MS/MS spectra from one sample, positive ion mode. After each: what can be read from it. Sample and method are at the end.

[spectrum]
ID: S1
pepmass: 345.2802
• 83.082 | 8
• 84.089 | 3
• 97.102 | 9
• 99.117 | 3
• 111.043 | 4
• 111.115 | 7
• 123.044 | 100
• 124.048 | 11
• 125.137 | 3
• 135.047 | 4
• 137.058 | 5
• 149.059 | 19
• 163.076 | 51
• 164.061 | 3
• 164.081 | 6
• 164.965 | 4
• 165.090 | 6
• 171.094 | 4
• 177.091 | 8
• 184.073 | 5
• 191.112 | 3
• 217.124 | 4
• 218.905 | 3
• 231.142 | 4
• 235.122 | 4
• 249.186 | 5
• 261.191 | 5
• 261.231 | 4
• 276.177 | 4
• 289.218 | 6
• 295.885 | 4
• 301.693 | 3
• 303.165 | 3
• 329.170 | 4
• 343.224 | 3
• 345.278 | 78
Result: Ion C23H37O2+, likely [M+H]+ of C23H36O2; structure open. (p = 0.77). It comes off at 438 s.
Possible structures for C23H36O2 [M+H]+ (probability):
5-((8Z,11Z)-heptadeca-8,11-dien-1-yl)resorcinol, CCCCCC=CCC=CCCCCCCCc1cc(O)cc(O)c1: 0.04
4-[(10Z,13Z)-heptadeca-10,13-dienyl]benzene-1,2-diol, CCCC=CCC=CCCCCCCCCCc1ccc(O)c(O)c1: 0.03
5-[(9E,12E)-heptadeca-9,12-dienyl]benzene-1,3-diol, CCCCC=CCC=CCCCCCCCCc1cc(O)cc(O)c1: 0.03
not listed: 0.90
Fragment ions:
345.278 = C23H37O2+ (precursor)
249.186 = C16H25O2+ (loss of C7H12)
177.091 = C11H13O2+ (loss of C12H24)
165.090 = C10H13O2+ (loss of C13H24)
163.076 = C10H11O2+ (loss of C13H26)
149.059 = C9H9O2+ (loss of C14H28)
123.044 = C7H7O2+
97.102 = C7H13+

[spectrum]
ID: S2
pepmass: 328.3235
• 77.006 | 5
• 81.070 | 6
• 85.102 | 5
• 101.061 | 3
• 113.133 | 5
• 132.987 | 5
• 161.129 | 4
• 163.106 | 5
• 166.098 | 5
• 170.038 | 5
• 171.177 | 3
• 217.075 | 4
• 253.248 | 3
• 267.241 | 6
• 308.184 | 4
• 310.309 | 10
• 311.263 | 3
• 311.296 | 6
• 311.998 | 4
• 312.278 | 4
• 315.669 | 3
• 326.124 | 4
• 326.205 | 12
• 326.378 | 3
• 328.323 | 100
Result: Ion formula C20H42NO2+; adduct and structure open. This scan alone may not settle the call. It comes off at 436 s.

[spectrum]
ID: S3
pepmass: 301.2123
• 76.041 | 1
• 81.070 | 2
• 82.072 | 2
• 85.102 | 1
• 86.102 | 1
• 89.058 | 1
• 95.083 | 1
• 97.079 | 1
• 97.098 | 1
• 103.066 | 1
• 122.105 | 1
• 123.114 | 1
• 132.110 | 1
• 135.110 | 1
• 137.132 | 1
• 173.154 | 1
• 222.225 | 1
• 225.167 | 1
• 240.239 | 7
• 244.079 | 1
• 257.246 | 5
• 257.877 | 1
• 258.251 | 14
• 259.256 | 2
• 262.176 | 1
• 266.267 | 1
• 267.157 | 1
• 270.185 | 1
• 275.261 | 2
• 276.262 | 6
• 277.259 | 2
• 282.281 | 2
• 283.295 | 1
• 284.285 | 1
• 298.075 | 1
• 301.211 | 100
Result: Low-mass fragments fit 173.154 C10H21O2+, 137.132 C10H17+, 85.102 C6H13+, 81.070 C6H9+. It comes off at 447 s.

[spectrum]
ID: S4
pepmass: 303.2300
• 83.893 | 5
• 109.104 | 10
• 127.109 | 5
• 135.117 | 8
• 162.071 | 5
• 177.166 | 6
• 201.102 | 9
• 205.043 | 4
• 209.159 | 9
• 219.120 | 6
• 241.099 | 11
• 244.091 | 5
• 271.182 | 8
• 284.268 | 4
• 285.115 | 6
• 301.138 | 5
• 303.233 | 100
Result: Ion formula probably C20H31O2+. This scan alone may not settle the call. It comes off at 433 s.

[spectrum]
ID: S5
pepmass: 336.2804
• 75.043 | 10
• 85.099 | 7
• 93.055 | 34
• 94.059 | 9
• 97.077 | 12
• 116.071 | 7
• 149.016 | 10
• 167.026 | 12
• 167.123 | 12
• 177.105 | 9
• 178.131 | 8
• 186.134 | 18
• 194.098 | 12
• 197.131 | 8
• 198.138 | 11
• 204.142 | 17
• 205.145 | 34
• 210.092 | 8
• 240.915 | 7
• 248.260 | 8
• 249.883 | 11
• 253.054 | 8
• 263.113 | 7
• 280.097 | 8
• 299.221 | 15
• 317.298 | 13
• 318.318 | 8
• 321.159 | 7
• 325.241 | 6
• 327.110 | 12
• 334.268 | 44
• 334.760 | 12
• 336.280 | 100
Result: Low-mass fragments fit 116.071 C5H10NO2+, 93.055 C3H9O3+, 75.043 C3H7O2+. It comes off at 444 s.

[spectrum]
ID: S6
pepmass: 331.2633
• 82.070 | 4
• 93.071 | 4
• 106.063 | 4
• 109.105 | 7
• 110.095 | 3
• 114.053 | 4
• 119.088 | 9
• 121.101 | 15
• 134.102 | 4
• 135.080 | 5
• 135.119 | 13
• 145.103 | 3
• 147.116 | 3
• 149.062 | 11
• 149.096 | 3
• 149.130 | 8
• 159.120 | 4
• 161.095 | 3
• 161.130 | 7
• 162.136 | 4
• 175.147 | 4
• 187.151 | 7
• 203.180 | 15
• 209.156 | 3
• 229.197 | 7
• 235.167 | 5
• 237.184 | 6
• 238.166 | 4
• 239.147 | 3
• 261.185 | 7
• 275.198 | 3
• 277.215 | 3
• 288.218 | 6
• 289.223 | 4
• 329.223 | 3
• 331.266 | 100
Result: Low-mass fragments fit 149.096 C10H13O+, 147.116 C11H15+, 135.080 C9H11O+, 121.101 C9H13+, 110.095 C7H12N+. It comes off at 432 s.

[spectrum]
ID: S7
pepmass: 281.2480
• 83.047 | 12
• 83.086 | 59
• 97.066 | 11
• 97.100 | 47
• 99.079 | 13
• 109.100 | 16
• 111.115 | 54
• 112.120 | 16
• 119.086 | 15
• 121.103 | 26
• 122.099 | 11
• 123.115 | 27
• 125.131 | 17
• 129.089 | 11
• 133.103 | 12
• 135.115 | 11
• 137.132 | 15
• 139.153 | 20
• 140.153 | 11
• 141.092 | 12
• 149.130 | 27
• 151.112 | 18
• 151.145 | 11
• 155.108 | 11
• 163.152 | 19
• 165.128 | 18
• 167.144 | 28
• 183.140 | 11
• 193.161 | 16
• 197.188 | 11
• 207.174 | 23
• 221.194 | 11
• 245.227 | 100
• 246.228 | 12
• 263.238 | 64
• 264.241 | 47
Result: Ion formula C18H33O2+; adduct and structure open. This scan alone may not settle the call. It comes off at 433 s.

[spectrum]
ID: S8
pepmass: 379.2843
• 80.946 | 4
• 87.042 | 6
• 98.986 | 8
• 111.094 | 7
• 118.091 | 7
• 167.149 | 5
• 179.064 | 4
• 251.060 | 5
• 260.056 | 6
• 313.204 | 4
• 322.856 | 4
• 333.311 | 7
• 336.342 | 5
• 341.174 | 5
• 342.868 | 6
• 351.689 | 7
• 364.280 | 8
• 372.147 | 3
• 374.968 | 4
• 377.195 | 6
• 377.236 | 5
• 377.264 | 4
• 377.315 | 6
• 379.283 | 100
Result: Ion formula probably C21H40NaO4+. This scan alone may not settle the call. It comes off at 446 s.

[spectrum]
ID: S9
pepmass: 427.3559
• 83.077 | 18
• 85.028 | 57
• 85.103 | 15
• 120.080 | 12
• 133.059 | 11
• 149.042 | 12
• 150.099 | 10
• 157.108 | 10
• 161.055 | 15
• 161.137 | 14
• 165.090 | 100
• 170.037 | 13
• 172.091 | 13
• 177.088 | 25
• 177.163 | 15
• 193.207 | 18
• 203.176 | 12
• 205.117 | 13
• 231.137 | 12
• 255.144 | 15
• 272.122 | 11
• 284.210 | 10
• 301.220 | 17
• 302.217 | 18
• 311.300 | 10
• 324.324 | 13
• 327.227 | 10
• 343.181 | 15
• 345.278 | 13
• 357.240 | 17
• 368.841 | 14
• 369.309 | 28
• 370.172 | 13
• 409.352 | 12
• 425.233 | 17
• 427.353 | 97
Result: Low-mass fragments fit 157.108 C6H13N4O+, 120.080 C8H10N+, 85.028 C4H5O2+. Ranked ion formulas (unconfirmed): C29H47O2+, score 0.13; C24H47N2O4+, score 0.12. It comes off at 438 s.

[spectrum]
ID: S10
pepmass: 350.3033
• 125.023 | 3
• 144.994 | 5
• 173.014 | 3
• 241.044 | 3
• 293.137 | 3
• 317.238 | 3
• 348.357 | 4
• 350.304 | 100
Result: Ion formula probably C22H40NO2+. This scan alone may not settle the call. It comes off at 437 s.

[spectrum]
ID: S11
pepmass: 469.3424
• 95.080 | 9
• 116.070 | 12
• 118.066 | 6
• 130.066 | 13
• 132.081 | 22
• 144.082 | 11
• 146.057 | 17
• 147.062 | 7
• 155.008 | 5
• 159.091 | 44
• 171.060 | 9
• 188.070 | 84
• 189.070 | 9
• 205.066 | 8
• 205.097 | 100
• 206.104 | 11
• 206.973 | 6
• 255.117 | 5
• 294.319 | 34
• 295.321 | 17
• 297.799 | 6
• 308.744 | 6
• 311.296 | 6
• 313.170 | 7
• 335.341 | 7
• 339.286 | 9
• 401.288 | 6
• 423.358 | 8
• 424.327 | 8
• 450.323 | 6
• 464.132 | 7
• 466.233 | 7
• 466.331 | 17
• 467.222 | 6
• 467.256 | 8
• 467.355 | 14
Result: Likely the lipid FA 18:1 amide of tryptophan (C29H44N2O3, [M+H]+). (p = 0.74). It comes off at 443 s.
Fragment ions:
255.117 = C20H15+
206.104 = C11H14N2O2+•
205.097 = C11H13N2O2+
189.070 = C15H9+
188.070 = C11H10NO2+
159.091 = C10H11N2+
132.081 = C9H10N+
116.070 = C5H10NO2+

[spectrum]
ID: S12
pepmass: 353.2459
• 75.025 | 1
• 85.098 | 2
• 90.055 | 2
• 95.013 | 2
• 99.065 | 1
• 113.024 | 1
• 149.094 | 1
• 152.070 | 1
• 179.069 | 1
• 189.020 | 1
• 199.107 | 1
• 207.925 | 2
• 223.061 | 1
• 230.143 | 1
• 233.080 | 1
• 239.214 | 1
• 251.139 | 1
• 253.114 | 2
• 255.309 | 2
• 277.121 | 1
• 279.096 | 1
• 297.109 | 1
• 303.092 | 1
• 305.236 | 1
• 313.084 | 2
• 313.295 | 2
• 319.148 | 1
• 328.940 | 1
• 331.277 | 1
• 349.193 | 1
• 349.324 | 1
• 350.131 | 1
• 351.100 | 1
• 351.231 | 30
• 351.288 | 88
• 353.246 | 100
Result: Ion formula C22H34NaO2+; adduct and structure open. This ion alone may not settle the call. It comes off at 448 s.

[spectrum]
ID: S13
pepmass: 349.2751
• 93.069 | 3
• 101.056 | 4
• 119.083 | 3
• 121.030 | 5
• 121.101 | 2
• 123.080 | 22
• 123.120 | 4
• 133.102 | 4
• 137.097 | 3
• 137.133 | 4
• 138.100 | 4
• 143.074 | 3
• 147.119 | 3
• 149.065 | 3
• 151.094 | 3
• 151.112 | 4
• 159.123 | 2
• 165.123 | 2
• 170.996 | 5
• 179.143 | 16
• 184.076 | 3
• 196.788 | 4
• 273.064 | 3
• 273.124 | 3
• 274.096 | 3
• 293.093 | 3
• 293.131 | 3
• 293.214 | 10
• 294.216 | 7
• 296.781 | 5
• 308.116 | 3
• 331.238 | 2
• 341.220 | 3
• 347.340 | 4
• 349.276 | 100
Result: Ion formula probably C22H37O3+. It comes off at 432 s.

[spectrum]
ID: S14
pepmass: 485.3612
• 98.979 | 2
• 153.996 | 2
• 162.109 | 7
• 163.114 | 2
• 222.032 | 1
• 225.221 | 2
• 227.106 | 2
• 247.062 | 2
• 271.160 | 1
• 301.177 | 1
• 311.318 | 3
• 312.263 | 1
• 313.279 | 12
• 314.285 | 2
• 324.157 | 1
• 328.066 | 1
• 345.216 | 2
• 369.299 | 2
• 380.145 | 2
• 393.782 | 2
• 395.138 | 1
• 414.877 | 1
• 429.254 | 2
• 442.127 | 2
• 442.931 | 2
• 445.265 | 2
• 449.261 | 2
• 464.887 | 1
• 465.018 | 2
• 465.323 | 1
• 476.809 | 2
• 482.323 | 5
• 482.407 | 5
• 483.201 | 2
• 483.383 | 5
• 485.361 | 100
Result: Ion formula probably C31H49O4+. This scan alone may not settle the call. It comes off at 439 s.

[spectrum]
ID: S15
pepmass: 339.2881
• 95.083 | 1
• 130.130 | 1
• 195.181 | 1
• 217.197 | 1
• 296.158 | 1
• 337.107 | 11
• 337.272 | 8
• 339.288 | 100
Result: Ion formula probably C21H39O3+. This scan alone may not settle the call. It comes off at 444 s.

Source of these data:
Species: Homo sapiens
Instrument: impact
Method: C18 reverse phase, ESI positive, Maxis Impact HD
Time: day 0
Material: feces
Extract: ethanol-water (9:1)
Clinical group: healthy
Title: Malawi Legume Study
Repository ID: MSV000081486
